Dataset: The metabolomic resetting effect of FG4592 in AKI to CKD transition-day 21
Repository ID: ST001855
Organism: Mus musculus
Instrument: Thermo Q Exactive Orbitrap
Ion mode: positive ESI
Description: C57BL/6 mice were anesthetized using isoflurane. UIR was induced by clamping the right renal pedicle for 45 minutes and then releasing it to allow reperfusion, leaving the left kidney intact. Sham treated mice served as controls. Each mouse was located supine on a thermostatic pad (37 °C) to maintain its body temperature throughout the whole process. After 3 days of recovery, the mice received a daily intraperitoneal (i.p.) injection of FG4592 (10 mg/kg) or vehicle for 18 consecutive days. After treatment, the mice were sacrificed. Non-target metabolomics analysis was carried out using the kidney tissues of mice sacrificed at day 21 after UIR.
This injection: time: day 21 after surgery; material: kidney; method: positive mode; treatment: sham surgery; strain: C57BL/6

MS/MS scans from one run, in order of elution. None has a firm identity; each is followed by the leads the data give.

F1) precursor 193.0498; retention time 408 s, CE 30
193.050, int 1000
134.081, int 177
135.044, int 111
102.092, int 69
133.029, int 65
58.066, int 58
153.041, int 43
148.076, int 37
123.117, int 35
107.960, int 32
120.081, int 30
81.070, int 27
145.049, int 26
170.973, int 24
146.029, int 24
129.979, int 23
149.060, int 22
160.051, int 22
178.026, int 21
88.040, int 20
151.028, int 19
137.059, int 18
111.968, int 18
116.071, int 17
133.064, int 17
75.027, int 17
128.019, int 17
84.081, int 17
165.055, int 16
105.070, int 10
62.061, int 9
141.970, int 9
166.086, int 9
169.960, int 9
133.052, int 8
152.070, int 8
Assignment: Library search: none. No confident formula. Neutral losses: CO2 to 149.060, C2H4O2 to 133.029. Fragments with one fitting formula: 116.071 C5H10NO2+, 105.070 C8H9+, 88.040 C3H6NO2+, 62.061 C2H8NO+.

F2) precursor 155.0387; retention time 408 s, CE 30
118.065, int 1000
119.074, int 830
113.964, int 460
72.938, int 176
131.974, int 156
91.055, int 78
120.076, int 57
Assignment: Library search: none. No confident formula. Fragments with one fitting formula: 91.055 C7H7+. The spectrum may be mixed.

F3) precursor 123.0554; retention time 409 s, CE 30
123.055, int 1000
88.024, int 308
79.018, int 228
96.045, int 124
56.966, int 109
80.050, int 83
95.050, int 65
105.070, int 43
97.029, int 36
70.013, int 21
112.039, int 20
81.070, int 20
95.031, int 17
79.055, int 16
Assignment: [M+H]+ of C6H6N2O; best candidate, uncertain: Nicotinamide, NC(=O)c1cccnc1.

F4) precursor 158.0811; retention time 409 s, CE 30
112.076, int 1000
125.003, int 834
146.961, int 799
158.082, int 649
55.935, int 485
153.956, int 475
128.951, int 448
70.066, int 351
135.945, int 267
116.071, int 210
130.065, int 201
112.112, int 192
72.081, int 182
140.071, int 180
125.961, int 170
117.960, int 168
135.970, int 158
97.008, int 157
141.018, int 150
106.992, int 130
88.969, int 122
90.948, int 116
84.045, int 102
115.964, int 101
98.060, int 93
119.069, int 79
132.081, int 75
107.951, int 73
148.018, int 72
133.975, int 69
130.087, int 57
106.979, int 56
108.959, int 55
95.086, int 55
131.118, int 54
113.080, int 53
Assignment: Likely N-acetylproline, CC(=O)N1CCCC1C(=O)O (C7H11NO3, [M+H]+). The spectrum may be mixed.

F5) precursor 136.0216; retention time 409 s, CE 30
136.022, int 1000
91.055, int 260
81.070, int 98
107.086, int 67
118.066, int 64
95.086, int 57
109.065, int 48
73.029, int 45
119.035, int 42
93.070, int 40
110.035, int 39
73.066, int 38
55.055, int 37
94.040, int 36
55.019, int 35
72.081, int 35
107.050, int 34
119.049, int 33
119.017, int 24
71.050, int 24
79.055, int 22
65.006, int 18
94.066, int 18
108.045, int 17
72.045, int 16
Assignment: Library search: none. No confident formula. The spectrum may be mixed.

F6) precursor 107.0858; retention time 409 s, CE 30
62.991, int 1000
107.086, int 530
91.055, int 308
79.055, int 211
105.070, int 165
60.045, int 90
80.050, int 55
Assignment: Composition C8H11+; not identified further. The spectrum may be mixed.

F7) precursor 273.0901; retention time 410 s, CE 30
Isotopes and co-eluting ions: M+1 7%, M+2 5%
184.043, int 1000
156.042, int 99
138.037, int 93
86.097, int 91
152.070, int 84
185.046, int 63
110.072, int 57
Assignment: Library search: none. Formula candidates: C11H17N2O4S+ (score 0.89, explains 87%). The first would be C11H16N2O4S as [M+H]+. Under C11H17N2O4S+: fragments: 184.043 C8H10NO2S+, 152.070 C8H10NO2+, 138.037 C7H8NS+, 86.097 C5H12N+.

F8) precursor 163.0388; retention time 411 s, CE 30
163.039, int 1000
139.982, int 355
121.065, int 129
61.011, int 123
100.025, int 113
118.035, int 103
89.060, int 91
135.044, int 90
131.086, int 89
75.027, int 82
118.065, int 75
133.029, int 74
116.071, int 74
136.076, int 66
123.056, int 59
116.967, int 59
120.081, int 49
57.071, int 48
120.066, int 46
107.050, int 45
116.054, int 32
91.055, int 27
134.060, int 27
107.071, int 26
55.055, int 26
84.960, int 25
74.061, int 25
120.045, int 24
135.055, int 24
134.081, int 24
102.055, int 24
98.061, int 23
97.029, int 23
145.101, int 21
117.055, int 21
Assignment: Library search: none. No confident formula. Fragments with one fitting formula: 116.071 C5H10NO2+, 107.050 C7H7O+, 102.055 C4H8NO2+, 98.061 C5H8NO+, 97.029 C5H5O2+, 91.055 C7H7+, 89.060 C4H9O2+, 74.061 C3H8NO+. The spectrum may be mixed.

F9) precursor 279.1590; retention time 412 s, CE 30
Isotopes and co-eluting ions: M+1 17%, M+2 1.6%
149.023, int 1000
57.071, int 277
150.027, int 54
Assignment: Tentatively Dibutyl phthalate, CCCCOC(=O)c1ccccc1C(=O)OCCCC or a related isomer (C16H22O4, [M+H]+). Likely class: Benzene and substituted derivatives. Estimated probability 0.55.
Ranked candidates for C16H22O4 [M+H]+: Dibutyl phthalate, CCCCOC(=O)c1ccccc1C(=O)OCCCC 55%; Diisobutyl phthalate, CC(C)COC(=O)c1ccccc1C(=O)OCC(C)C 11%; other 34%
Assigned peaks: 57.071 C4H9+; 149.023 C8H5O3+

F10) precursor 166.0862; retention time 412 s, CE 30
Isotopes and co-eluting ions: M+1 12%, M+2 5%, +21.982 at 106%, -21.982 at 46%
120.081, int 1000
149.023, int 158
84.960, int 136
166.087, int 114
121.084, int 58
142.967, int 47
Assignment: Likely Phenylalanine, NC(Cc1ccccc1)C(=O)O (C9H11NO2, [M+H]+). Estimated probability 0.86.
Ranked candidates for C9H11NO2 [M+H]+: Phenylalanine, NC(Cc1ccccc1)C(=O)O 86%; other 14%
Assigned peaks: 120.081 C8H10N+ phenylalanine immonium; 166.087 C9H12NO2+ precursor

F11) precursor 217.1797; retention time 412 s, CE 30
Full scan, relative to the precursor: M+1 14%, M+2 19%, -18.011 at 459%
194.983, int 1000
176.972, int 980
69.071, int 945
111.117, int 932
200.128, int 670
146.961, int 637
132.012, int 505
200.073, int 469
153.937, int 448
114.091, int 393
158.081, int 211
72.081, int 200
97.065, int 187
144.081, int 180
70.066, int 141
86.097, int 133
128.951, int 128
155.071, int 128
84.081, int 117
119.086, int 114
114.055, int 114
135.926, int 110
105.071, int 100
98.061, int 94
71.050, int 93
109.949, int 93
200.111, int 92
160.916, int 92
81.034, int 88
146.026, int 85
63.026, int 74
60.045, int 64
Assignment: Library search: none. No confident formula. Fragments with one fitting formula: 111.117 C8H15+, 71.050 C4H7O+, 69.071 C5H9+.

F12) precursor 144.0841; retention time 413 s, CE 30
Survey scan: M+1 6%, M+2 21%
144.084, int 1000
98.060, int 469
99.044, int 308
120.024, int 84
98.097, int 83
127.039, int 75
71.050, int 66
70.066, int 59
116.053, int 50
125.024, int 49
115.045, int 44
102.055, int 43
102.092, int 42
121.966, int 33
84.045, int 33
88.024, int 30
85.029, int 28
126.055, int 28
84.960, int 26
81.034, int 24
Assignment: Ion formula probably C7H14NS+. The call may need more than this one scan.

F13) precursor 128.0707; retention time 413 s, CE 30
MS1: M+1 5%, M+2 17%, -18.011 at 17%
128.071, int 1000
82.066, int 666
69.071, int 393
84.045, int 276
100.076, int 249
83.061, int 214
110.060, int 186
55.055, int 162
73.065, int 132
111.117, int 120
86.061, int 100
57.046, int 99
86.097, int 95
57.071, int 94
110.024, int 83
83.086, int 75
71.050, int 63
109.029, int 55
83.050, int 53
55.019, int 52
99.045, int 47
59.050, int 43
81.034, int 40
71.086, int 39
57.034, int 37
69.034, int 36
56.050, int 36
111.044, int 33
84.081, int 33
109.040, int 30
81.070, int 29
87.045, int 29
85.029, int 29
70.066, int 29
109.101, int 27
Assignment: Ion formula probably C6H10NO2+. Estimated probability 0.81.
Assigned peaks: 55.019 C3H3O+ (loss of C3H7NO); 55.055 C4H7+ (loss of C2H3NO2); 56.050 C3H6N+ (loss of C3H4O2); 57.034 C3H5O+ (loss of C3H5NO); 57.071 C4H9+ (loss of C2HNO2); 59.050 C3H7O+ (loss of C3H3NO); 69.034 C4H5O+ (loss of C2H5NO); 69.071 C5H9+ (loss of CHNO2); 70.066 C4H8N+ (loss of C2H2O2); 71.050 C4H7O+ (loss of C2H3NO); 73.065 C4H9O+ (loss of C2HNO); 81.034 C5H5O+ (loss of CH5NO); 82.066 C5H8N+ (loss of CH2O2); 83.050 C5H7O+ (loss of CH3NO); 84.045 C4H6NO+ (loss of C2H4O); 84.081 C5H10N+ (loss of CO2); 85.029 C4H5O2+ (loss of C2H5N); 86.061 C4H8NO+ (loss of C2H2O); 87.045 C4H7O2+ (loss of C2H3N); 99.045 C5H7O2+ (loss of CH3N); 100.076 C5H10NO+ (loss of CO); 110.060 C6H8NO+ (loss of H2O); 111.044 C6H7O2+ (loss of NH3); 128.071 C6H10NO2+ precursor

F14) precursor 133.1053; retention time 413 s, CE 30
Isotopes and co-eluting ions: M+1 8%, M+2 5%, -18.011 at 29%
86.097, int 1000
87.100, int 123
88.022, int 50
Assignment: Ion C6H14NO2+, likely [M+H]+ of C6H13NO2; structure open. Likely class: Carboxylic acids and derivatives. What was isolated is the M+1 isotope of that ion. Estimated probability 0.92.

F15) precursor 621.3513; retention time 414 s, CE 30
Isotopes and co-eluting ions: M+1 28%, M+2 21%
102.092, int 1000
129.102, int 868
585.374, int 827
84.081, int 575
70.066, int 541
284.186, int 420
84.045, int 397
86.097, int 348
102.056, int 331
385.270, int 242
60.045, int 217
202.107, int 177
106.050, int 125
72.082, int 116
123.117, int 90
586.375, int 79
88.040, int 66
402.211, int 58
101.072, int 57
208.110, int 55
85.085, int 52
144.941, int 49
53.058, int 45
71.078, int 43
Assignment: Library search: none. No confident formula. Fragments with one fitting formula: 129.102 C6H13N2O+, 123.117 C9H15+, 106.050 C3H8NO3+, 102.092 C5H12NO+, 102.056 C4H8NO2+, 101.072 C4H9N2O+, 88.040 C3H6NO2+, 86.097 C5H12N+, 84.081 C5H10N+, 84.045 C4H6NO+, 72.082 C4H10N+.

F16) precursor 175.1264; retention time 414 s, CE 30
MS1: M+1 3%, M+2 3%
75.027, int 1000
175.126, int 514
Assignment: Ion formula probably C8H19N2S+. Estimated probability 0.72.
Assigned peaks: 75.027 C3H7S+; 175.126 C8H19N2S+ precursor
